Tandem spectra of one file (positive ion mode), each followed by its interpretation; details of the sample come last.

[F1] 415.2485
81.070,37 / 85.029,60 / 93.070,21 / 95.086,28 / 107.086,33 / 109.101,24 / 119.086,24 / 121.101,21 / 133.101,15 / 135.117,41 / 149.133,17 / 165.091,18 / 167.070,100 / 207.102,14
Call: The ion is C25H35O5+. A better scan would help confirm this. tR 326 s.
Annotated peaks: 81.070: C6H9+ | 85.029: C4H5O2+ | 93.070: C7H9+ | 95.086: C7H11+ | 107.086: C8H11+ | 109.101: C8H13+ | 119.086: C9H11+ | 133.101: C10H13+ | 135.117: C10H15+ | 149.133: C11H17+ | 165.091: C10H13O2+ | 167.070: C9H11O3+ | 207.102: C12H15O3+

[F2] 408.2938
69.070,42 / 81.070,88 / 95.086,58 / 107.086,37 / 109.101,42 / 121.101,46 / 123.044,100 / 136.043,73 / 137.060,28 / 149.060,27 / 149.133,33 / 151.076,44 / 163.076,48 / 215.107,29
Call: Ion C24H42NO2S+, likely [M+H]+ of C24H41NO2S; structure open. Class: Prenol lipids. A better scan would help confirm this. tR 326 s.
Annotated peaks: 69.070: C5H9+ | 81.070: C6H9+ | 95.086: C7H11+ | 107.086: C8H11+ | 109.101: C8H13+ | 123.044: C7H7O2+ | 136.043: C4H10NO2S+ | 137.060: C8H9O2+ | 149.060: C9H9O2+ | 149.133: C11H17+ | 151.076: C9H11O2+ | 163.076: C10H11O2+ | 215.107: C14H15O2+
Ranked candidates for C24H41NO2S [M+H]+: 34% COC(=O)C(N)CSCC=C(C)CCC=C(C)CCC=C(C)CCC=C(C)C | 4% COC(=O)C(CS)NCC=C(C)CCC=C(C)CCC=C(C)CCC=C(C)C | 3% COC(=O)C(N)CSC(C=C(C)CCC=C(C)C)CC=C(C)CCC=C(C)C | 59% none of these

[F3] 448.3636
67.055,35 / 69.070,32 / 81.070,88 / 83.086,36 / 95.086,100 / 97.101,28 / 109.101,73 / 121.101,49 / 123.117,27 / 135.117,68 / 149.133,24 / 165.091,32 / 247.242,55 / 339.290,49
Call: Ion formula probably C24H50NO6+. tR 325 s.
Annotated peaks: 67.055: C5H7+ | 69.070: C5H9+ | 81.070: C6H9+ | 83.086: C6H11+ | 95.086: C7H11+ | 97.101: C7H13+ | 109.101: C8H13+ | 123.117: C9H15+ | 135.117: C10H15+ | 149.133: C11H17+ | 165.091: C10H13O2+ | 339.290: C21H39O3+

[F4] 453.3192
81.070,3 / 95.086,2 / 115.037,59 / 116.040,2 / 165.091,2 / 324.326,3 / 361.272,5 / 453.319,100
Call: Ion formula probably C24H46NaO6+. tR 325 s.
Annotated peaks: 81.070: C6H9+ | 95.086: C7H11+ | 115.037: C3H8NaO3+ | 361.272: C21H38NaO3+ | 453.319: precursor

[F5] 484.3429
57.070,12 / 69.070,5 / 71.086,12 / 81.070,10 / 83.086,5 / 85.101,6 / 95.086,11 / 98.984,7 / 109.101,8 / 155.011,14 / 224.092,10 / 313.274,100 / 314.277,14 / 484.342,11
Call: Ranked ion formulas (unconfirmed): C30H46NO4+ (score 0.72, explains 77%). If C30H46NO4+: main product ions: 313.274 C19H37O3+, 224.092 C11H14NO4+, 109.101 C8H13+, 95.086 C7H11+, 85.101 C6H13+, 83.086 C6H11+, 81.070 C6H9+, 71.086 C5H11+, 69.070 C5H9+, 57.070 C4H9+. tR 324 s.

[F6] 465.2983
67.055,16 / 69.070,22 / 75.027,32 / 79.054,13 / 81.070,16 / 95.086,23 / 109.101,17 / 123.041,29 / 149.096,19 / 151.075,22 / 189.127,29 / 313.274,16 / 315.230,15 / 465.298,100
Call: Ion C28H42NaO4+, likely [M+Na]+ of C28H42O4; structure open. A better scan would help confirm this. tR 326 s.
Annotated peaks: 67.055: C5H7+ | 69.070: C5H9+ | 79.054: C6H7+ | 81.070: C6H9+ | 95.086: C7H11+ | 109.101: C8H13+ | 123.041: C5H8NaO2+ | 149.096: C10H13O+ | 151.075: C9H11O2+ | 189.127: C13H17O+ | 313.274: C19H37O3+ | 315.230: C19H32NaO2+ | 465.298: precursor

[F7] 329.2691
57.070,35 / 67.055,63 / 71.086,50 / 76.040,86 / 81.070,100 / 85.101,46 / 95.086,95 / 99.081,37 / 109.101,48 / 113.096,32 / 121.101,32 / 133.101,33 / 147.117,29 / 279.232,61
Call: A weak lead: FA 18:1;O2 methyl ester, C19H36O4, [M+H]+. tR 324 s.
Annotated peaks: 57.070: C4H9+ | 67.055: C5H7+ | 71.086: C5H11+ | 81.070: C6H9+ | 85.101: C6H13+ | 95.086: C7H11+ | 99.081: C6H11O+ | 109.101: C8H13+ | 113.096: C7H13O+ | 133.101: C10H13+ | 147.117: C11H15+ | 279.232: C18H31O2+

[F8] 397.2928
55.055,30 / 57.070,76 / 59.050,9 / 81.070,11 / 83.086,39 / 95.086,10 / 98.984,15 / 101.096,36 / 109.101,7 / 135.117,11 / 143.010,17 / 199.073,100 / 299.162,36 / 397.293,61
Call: Ranked ion formulas (unconfirmed): C21H42NaO5+ (score 0.11, explains 93%). Low-mass fragments fit 135.117 C10H15+, 109.101 C8H13+, 101.096 C6H13O+, 95.086 C7H11+, 83.086 C6H11+, 81.070 C6H9+, 59.050 C3H7O+, 57.070 C4H9+, 55.055 C4H7+. tR 326 s.

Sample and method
Sample origin: Mus musculus
Instrument: Q Exactive
Study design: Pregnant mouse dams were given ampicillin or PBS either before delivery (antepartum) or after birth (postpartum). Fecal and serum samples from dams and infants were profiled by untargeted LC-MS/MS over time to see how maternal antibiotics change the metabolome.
Method: C18 positive mode DDA Q Exactive
Material: feces
Dataset: Maternal Infant Mouse Antibiotics
Tags: antibiotics, milk
